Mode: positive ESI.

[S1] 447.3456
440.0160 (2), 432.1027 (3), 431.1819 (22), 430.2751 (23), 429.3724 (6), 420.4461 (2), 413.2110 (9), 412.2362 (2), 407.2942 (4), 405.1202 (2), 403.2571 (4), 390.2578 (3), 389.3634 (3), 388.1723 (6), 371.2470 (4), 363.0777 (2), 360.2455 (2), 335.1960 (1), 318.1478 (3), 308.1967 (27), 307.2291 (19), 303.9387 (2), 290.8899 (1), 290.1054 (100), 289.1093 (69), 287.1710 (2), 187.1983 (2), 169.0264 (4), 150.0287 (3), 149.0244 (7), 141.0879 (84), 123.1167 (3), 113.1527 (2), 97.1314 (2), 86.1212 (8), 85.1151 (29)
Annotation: Best ion formula, uncertain: C28H47O4+. Some main peaks are unassigned, so the spectrum may be mixed. Eluted at 26.8 min.

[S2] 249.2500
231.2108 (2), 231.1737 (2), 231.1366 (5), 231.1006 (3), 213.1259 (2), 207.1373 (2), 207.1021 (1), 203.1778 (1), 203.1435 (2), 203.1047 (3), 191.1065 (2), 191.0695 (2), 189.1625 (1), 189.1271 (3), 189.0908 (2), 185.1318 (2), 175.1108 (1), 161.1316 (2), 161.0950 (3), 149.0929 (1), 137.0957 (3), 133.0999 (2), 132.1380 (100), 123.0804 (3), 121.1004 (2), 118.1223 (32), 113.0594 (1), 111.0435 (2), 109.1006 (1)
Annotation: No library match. No confident formula. Eluted at 25.7 min.

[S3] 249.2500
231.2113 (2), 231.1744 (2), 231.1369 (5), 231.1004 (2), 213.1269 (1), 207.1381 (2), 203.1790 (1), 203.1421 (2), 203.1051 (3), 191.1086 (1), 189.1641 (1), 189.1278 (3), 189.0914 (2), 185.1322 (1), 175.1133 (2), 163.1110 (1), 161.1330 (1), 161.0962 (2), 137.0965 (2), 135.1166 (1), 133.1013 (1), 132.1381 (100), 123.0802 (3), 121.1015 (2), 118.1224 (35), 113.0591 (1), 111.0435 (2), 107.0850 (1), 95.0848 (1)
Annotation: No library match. No confident formula. Eluted at 26.1 min.

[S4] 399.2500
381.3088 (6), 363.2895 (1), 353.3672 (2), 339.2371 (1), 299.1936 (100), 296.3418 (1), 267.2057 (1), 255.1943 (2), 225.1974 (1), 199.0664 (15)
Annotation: Ion formula C18H40O7P+; adduct and structure open. This scan alone may not settle the call. Some main peaks are unassigned, so the spectrum may be mixed. Eluted at 26.9 min.

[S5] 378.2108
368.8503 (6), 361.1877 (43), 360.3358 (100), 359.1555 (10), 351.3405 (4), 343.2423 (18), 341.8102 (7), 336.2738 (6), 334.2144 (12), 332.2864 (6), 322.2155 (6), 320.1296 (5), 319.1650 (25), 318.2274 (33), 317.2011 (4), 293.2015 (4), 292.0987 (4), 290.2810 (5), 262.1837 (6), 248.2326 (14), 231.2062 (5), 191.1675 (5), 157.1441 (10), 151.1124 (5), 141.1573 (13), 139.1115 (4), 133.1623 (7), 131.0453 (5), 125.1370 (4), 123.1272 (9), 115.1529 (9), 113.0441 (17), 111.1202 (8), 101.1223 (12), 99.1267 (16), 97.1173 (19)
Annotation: Best ion formula, uncertain: C17H32NO8+. This scan alone may not settle the call. Eluted at 25.8 min.

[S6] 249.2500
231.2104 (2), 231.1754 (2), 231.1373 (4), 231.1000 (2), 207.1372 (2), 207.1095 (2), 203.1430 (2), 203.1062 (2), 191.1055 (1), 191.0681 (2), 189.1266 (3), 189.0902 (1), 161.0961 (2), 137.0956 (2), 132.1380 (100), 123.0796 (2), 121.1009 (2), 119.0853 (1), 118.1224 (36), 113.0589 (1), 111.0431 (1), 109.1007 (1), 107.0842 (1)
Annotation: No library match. No confident formula. Eluted at 26.9 min.

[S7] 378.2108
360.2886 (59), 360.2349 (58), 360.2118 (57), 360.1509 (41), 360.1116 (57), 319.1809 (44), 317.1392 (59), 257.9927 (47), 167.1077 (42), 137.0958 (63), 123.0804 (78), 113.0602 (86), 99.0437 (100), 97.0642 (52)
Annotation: Best ion formula, uncertain: C17H32NO8+. This scan alone may not settle the call. Eluted at 25.7 min.

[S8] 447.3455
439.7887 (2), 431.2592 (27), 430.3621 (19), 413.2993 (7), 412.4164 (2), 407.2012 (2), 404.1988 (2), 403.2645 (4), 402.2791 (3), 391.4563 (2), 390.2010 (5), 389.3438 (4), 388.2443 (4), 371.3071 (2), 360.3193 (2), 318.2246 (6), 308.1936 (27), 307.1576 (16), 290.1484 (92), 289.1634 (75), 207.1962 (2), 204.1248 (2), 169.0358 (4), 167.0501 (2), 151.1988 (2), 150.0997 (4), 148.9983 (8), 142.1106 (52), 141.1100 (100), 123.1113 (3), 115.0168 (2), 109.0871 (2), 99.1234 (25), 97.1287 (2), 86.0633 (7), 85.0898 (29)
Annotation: Best ion formula, uncertain: C28H47O4+. This scan alone may not settle the call. Some main peaks are unassigned, so the spectrum may be mixed. Eluted at 26.3 min.

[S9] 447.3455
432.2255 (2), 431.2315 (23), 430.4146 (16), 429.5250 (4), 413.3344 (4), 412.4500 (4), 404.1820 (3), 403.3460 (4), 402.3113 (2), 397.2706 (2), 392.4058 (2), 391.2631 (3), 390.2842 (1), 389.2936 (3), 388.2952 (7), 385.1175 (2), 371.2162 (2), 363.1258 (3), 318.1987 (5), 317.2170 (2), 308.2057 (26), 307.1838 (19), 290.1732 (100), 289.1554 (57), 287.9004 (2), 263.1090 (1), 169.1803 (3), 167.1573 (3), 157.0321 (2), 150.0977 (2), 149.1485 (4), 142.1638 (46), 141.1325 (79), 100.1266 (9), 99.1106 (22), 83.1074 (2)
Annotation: Best ion formula, uncertain: C28H47O4+. This scan alone may not settle the call. Some main peaks are unassigned, so the spectrum may be mixed. Eluted at 26.5 min.

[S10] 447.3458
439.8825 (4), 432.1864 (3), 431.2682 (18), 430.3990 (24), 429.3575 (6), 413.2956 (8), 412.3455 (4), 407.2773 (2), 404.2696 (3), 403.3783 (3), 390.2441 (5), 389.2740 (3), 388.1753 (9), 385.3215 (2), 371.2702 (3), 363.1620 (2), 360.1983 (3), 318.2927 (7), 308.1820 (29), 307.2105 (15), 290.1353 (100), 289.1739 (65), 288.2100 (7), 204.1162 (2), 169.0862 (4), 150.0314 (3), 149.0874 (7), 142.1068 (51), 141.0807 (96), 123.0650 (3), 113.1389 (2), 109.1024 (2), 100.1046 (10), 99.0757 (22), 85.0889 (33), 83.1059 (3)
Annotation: Best ion formula, uncertain: C28H47O4+. Some main peaks are unassigned, so the spectrum may be mixed. Eluted at 26.2 min.

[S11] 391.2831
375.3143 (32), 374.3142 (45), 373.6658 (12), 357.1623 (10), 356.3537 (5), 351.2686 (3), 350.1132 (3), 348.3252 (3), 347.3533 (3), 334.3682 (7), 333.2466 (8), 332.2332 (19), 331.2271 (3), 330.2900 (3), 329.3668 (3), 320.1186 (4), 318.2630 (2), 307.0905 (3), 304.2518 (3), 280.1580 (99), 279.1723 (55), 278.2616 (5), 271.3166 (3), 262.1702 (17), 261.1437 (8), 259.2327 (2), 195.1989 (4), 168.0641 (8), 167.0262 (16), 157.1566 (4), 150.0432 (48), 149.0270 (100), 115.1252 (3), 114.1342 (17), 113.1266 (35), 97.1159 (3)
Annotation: Best ion formula, uncertain: C24H39O4+. Some main peaks are unassigned, so the spectrum may be mixed. Eluted at 26.9 min.

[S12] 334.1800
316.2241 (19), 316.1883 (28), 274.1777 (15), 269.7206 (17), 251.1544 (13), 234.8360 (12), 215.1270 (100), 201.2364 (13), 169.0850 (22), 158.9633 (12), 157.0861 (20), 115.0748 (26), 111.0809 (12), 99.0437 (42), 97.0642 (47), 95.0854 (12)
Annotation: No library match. Formula candidates: C14H28N3O4S+ 0.10. Low-mass fragments fit 95.0854 C7H11+. Eluted at 25.4 min.

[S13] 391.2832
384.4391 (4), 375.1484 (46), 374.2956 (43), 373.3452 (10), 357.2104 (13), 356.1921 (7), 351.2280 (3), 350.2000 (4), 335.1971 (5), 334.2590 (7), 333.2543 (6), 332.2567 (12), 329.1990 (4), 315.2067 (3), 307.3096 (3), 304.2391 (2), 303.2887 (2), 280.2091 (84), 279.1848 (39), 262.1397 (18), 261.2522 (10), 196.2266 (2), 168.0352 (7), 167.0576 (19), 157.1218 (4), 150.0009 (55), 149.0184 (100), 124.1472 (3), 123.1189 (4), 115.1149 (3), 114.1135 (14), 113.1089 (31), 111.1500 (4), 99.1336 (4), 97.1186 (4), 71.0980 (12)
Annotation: Best ion formula, uncertain: C24H39O4+. Some main peaks are unassigned, so the spectrum may be mixed. Eluted at 26.0 min.

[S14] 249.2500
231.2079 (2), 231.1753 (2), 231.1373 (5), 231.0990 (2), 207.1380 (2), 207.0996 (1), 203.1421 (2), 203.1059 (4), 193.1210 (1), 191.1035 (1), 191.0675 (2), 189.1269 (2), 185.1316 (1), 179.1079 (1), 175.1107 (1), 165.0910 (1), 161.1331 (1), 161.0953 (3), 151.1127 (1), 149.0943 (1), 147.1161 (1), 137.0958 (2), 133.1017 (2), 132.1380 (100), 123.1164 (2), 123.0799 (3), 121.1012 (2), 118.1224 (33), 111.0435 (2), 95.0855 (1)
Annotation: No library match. No confident formula. Eluted at 25.9 min.

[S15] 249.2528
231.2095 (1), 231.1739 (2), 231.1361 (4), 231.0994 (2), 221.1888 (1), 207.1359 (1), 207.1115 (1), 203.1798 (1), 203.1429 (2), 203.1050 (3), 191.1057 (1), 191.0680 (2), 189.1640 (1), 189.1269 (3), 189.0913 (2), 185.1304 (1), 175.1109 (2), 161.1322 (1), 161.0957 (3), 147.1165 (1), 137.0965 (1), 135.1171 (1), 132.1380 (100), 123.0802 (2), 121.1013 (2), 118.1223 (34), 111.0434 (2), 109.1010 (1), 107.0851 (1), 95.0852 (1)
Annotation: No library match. No confident formula. Low-mass fragments fit 132.1380 C7H18NO+, 118.1223 C6H16NO+. Eluted at 26.6 min.

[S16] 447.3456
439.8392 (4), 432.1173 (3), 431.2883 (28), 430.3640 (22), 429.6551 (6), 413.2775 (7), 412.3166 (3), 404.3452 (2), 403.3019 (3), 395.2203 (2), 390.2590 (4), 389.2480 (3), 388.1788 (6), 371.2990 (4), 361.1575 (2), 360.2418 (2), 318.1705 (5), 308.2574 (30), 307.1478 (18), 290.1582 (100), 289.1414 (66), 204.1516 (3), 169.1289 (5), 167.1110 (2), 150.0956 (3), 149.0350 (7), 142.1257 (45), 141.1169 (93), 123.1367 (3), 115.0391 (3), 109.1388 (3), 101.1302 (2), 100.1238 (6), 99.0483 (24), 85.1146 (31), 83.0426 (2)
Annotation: Best ion formula, uncertain: C28H47O4+. This scan alone may not settle the call. Some main peaks are unassigned, so the spectrum may be mixed. Eluted at 25.7 min.

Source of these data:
Mass spectrometer: LTQ Velos ETD
Method: LC-MS/MS lipidomics, positive mode
Run type: blank
Dataset: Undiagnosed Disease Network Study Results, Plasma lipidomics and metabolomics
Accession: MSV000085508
